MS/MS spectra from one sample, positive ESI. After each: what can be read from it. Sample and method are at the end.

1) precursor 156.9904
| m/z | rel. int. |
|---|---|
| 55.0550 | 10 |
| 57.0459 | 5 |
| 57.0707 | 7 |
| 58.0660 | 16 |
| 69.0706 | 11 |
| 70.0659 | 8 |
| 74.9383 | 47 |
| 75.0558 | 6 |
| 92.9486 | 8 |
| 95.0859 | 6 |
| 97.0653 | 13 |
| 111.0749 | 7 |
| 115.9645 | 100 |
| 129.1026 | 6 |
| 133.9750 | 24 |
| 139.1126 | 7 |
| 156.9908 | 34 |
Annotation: Likely inorganic or metal-containing ion. Estimated probability 0.80. Observed at 3.8 min.

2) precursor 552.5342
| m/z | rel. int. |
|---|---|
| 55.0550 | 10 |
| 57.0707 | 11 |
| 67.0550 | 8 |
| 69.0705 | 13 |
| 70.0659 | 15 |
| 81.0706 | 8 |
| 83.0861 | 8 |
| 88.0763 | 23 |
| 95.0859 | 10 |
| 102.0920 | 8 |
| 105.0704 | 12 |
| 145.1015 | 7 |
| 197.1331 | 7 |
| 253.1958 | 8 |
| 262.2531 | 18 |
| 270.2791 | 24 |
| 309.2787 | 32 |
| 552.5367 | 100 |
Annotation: Ion formula probably C35H70NO3+. Estimated probability 0.54. Observed at 3.8 min.
Peaks: m/z 55.0550 C4H7+ | m/z 57.0707 C4H9+ | m/z 67.0550 C5H7+ | m/z 69.0705 C5H9+ | m/z 70.0659 C4H8N+ | m/z 81.0706 C6H9+ | m/z 83.0861 C6H11+ | m/z 88.0763 C4H10NO+ | m/z 95.0859 C7H11+ | m/z 102.0920 C5H12NO+ | m/z 105.0704 C8H9+ | m/z 145.1015 C11H13+ | m/z 262.2531 C18H32N+ | m/z 552.5367 C35H70NO3+ precursor

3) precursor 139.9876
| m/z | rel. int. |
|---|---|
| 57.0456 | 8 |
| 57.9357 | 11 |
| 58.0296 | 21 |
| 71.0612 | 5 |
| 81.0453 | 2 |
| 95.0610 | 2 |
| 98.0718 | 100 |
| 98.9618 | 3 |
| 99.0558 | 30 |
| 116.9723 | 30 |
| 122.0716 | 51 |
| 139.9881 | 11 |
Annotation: No formula scored well. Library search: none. Observed at 3.8 min.

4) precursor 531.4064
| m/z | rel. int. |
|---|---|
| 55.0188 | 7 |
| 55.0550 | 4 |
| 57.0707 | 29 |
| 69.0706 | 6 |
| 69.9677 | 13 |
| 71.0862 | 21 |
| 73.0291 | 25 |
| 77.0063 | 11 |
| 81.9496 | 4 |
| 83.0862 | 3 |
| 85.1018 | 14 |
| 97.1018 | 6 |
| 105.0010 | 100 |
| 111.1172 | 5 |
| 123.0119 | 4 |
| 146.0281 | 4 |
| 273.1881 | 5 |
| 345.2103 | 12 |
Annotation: Likely CCCCCCCCCCCCOC(=O)CCSCCC(=O)OCCCCCCC(O)CCCCC or a close isomer (C30H58O5S, [M+H]+). Likely class: Carboxylic acids and derivatives. Estimated probability 0.87. Observed at 3.8 min.
Peaks: m/z 55.0188 C3H3O+ | m/z 55.0550 C4H7+ | m/z 57.0707 C4H9+ | m/z 69.0706 C5H9+ | m/z 71.0862 C5H11+ | m/z 73.0291 C3H5O2+ | m/z 77.0063 C2H5OS+ | m/z 85.1018 C6H13+ | m/z 97.1018 C7H13+ | m/z 105.0010 C3H5O2S+ | m/z 111.1172 C8H15+ | m/z 123.0119 C3H7O3S+ | m/z 345.2103 C18H33O4S+ (C12H26O lost)
Chance of each structure for C30H58O5S [M+H]+: Didodecyl 3,3'-sulphinylbispropionate, CCCCCCCCCCCCOC(=O)CC[S+]([O-])CCC(=O)OCCCCCCCCCCCC (0.30) | CCCCCCCCCCCCOC(=O)CCSCCC(=O)OCCCCCCC(O)CCCCC (0.05) | CCCCCCCCCCCCOC(=O)CCSCC(O)C(=O)OCCCCCCCCCCCC (0.04) | CC(C)CCCCCCCCCOC(=O)CC[S+]([O-])CCC(=O)OCCCCCCCCCC(C)C (in silico) (0.03) | CCCCCCCCCCCCOC(=O)CCSCCC(=O)OCCCCCCCCCCCCO (in silico) (0.03) | other (0.55)

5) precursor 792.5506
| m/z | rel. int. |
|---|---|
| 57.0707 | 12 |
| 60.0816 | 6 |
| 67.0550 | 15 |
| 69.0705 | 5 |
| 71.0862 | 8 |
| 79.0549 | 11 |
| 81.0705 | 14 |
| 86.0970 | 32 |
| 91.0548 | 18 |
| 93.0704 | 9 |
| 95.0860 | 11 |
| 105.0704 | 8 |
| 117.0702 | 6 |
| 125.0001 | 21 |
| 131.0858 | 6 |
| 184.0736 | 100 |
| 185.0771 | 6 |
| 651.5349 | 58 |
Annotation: Ion formula probably C45H79NO8P+. Estimated probability 0.85. Observed at 3.9 min.
Peaks: m/z 57.0707 C4H9+ | m/z 60.0816 C3H10N+ | m/z 67.0550 C5H7+ | m/z 69.0705 C5H9+ | m/z 71.0862 C5H11+ | m/z 79.0549 C6H7+ | m/z 81.0705 C6H9+ | m/z 86.0970 C5H12N+ | m/z 91.0548 C7H7+ | m/z 93.0704 C7H9+ | m/z 95.0860 C7H11+ | m/z 105.0704 C8H9+ | m/z 117.0702 C9H9+ | m/z 125.0001 C2H6O4P+ | m/z 131.0858 C10H11+ | m/z 184.0736 C5H15NO4P+

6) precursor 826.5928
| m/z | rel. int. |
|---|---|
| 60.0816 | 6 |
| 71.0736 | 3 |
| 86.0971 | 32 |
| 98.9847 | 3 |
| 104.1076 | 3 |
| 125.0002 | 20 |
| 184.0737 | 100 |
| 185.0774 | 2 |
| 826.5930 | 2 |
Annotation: C46H85NO9P+; most likely C46H84NO9P as [M+H]+. No structure assigned. Likely class: Glycerophospholipids. Estimated probability 0.87. Observed at 3.9 min.
Peaks: m/z 60.0816 C3H10N+ | m/z 86.0971 C5H12N+ | m/z 125.0002 C2H6O4P+ | m/z 184.0737 C5H15NO4P+ | m/z 826.5930 C46H85NO9P+ precursor

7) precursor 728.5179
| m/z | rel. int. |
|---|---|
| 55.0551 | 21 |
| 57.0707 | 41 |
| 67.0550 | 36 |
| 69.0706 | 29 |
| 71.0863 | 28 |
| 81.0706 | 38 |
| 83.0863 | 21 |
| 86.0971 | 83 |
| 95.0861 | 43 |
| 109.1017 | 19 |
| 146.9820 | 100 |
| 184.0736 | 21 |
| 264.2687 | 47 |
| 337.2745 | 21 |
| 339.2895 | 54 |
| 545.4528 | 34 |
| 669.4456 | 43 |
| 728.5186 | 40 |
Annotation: Ion formula probably C38H76NNaO8P+. Estimated probability 0.57. Observed at 3.9 min.
Peaks: m/z 55.0551 C4H7+ | m/z 57.0707 C4H9+ | m/z 67.0550 C5H7+ | m/z 69.0706 C5H9+ | m/z 71.0863 C5H11+ | m/z 81.0706 C6H9+ | m/z 83.0863 C6H11+ | m/z 86.0971 C5H12N+ | m/z 95.0861 C7H11+ | m/z 109.1017 C8H13+ | m/z 146.9820 C2H5NaO4P+ | m/z 264.2687 C18H34N+ | m/z 337.2745 C21H37O3+ | m/z 728.5186 C38H76NNaO8P+ precursor

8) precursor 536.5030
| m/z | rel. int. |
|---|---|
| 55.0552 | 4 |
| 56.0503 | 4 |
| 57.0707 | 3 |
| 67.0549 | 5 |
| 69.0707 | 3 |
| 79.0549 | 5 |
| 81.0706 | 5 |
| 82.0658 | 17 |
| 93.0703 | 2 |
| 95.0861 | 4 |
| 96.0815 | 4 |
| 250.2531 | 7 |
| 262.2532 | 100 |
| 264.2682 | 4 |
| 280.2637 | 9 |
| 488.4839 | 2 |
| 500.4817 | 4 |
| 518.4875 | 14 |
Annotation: A weak lead: Cer 34:2;O2, C34H65NO3, [M+H]+. Estimated probability 0.51. Observed at 3.9 min.
Peaks: m/z 55.0552 C4H7+ | m/z 67.0549 C5H7+ | m/z 79.0549 C6H7+ | m/z 81.0706 C6H9+ | m/z 82.0658 C5H8N+ | m/z 96.0815 C6H10N+ | m/z 250.2531 C17H32N+ | m/z 262.2532 C18H32N+ | m/z 280.2637 C18H34NO+

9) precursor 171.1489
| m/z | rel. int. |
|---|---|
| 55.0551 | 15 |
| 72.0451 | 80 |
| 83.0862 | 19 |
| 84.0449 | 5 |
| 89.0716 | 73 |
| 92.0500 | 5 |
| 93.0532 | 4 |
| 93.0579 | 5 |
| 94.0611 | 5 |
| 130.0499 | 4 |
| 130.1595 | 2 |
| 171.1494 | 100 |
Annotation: C9H19N2O+; most likely C9H18N2O as [M+H]+. No structure assigned. Estimated probability 0.88. Observed at 3.9 min.
Peaks: m/z 55.0551 C4H7+ (C5H12N2O lost) | m/z 72.0451 C3H6NO+ (C6H13N lost) | m/z 83.0862 C6H11+ (C3H8N2O lost) | m/z 84.0449 C4H6NO+ (C5H13N lost) | m/z 89.0716 C3H9N2O+ (C6H10 lost) | m/z 92.0500 C6H6N+ (C3H13NO lost) | m/z 171.1494 C9H19N2O+ precursor
Chance of each structure for C9H18N2O [M+H]+: 3-Cyclohexyl-1,1-dimethylurea, CN(C)C(=O)NC1CCCCC1 (0.27) | other (0.73)

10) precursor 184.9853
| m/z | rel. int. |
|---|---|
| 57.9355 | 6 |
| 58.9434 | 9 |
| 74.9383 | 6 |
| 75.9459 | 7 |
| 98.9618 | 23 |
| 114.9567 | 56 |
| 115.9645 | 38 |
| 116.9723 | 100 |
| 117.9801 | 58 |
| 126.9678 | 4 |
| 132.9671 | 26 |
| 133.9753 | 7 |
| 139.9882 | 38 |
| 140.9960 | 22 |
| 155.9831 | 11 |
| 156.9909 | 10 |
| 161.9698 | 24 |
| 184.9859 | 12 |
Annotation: Likely inorganic or metal-containing ion. Estimated probability 0.80. Observed at 4.0 min.

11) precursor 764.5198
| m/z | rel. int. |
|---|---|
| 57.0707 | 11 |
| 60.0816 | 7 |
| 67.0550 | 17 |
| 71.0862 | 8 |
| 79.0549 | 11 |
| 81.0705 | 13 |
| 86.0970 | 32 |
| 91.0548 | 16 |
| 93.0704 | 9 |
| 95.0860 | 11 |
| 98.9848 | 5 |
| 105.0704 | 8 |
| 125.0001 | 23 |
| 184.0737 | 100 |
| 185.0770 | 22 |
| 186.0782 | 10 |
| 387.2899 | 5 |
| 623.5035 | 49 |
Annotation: Ion formula probably C43H75NO8P+. Likely class: Glycerophospholipids. Estimated probability 0.76. Observed at 4.0 min.
Peaks: m/z 57.0707 C4H9+ | m/z 60.0816 C3H10N+ | m/z 67.0550 C5H7+ | m/z 71.0862 C5H11+ | m/z 79.0549 C6H7+ | m/z 81.0705 C6H9+ | m/z 86.0970 C5H12N+ | m/z 91.0548 C7H7+ | m/z 93.0704 C7H9+ | m/z 95.0860 C7H11+ | m/z 98.9848 H4O4P+ | m/z 105.0704 C8H9+ | m/z 125.0001 C2H6O4P+ | m/z 184.0737 C5H15NO4P+ | m/z 387.2899 C25H39O3+

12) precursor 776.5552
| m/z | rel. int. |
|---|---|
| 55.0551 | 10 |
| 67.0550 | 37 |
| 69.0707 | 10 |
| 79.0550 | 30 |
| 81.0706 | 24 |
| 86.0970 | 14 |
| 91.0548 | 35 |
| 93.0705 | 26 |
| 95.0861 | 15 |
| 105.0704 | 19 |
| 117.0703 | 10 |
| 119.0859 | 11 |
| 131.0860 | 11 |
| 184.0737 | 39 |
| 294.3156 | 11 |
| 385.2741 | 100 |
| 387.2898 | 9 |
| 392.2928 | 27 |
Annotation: Ion formula probably C45H79NO7P+. Likely class: Glycerophospholipids. Estimated probability 0.85. Observed at 4.0 min.
Peaks: m/z 55.0551 C4H7+ | m/z 67.0550 C5H7+ | m/z 69.0707 C5H9+ | m/z 79.0550 C6H7+ | m/z 81.0706 C6H9+ | m/z 86.0970 C5H12N+ | m/z 91.0548 C7H7+ | m/z 93.0705 C7H9+ | m/z 95.0861 C7H11+ | m/z 105.0704 C8H9+ | m/z 117.0703 C9H9+ | m/z 119.0859 C9H11+ | m/z 131.0860 C10H11+ | m/z 184.0737 C5H15NO4P+ | m/z 294.3156 C20H40N+ | m/z 387.2898 C25H39O3+ | m/z 392.2928 C20H43NO4P+

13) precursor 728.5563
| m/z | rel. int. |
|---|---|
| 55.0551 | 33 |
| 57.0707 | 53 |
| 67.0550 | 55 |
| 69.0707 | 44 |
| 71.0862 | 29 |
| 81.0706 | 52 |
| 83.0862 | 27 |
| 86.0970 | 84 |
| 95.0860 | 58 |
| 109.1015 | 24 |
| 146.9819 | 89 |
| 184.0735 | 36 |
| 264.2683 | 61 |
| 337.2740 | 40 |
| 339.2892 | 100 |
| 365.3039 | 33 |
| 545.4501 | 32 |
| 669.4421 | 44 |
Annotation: Ion formula C41H79NO7P+; adduct and structure open. Likely class: Glycerophospholipids. Estimated probability 0.92. Observed at 4.0 min.
Peaks: m/z 55.0551 C4H7+ | m/z 57.0707 C4H9+ | m/z 67.0550 C5H7+ | m/z 69.0707 C5H9+ | m/z 71.0862 C5H11+ | m/z 81.0706 C6H9+ | m/z 83.0862 C6H11+ | m/z 86.0970 C5H12N+ | m/z 95.0860 C7H11+ | m/z 109.1015 C8H13+ | m/z 184.0735 C5H15NO4P+ | m/z 337.2740 C21H37O3+

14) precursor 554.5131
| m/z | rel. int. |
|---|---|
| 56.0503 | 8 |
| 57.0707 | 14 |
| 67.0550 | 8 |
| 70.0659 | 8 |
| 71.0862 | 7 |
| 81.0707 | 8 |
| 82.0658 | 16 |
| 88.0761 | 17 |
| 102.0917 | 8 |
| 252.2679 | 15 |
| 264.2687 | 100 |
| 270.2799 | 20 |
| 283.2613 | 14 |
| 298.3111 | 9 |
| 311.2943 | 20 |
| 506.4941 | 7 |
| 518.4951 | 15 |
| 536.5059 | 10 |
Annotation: C34H68NO4+; most likely C34H67NO4 as [M+H]+. No structure assigned. Estimated probability 0.99. Observed at 4.0 min.
Peaks: m/z 56.0503 C3H6N+ | m/z 57.0707 C4H9+ | m/z 67.0550 C5H7+ | m/z 70.0659 C4H8N+ | m/z 71.0862 C5H11+ | m/z 81.0707 C6H9+ | m/z 82.0658 C5H8N+ | m/z 88.0761 C4H10NO+ | m/z 102.0917 C5H12NO+ | m/z 264.2687 C18H34N+ | m/z 270.2799 C17H36NO+ | m/z 298.3111 C19H40NO+ | m/z 506.4941 C33H64NO2+ (CH4O2 lost) | m/z 518.4951 C34H64NO2+ (2 H2O lost) | m/z 536.5059 C34H66NO3+ (H2O lost)

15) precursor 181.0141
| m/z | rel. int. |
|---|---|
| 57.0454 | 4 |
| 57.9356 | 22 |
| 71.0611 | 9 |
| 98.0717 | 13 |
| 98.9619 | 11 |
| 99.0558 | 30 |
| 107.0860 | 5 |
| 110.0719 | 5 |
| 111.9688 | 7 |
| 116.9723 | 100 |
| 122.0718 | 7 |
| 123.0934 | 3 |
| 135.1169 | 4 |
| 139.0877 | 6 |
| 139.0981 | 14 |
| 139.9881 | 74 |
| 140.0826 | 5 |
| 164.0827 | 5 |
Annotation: Likely inorganic or metal-containing ion. Estimated probability 0.80. Observed at 4.0 min.

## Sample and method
Organism: Mus musculus
MS platform: Q Exactive Plus
Sample metadata: treatment: influenza A virus infection; latitude and longitude as deposited: 35.19 N, 97.44 W; method: C8 reverse phase, positive polarity, ddMS2, Q Exactive Plus; material: lung tissue; health: influenza; extract: methanol-water then dichloromethane-methanol
Study: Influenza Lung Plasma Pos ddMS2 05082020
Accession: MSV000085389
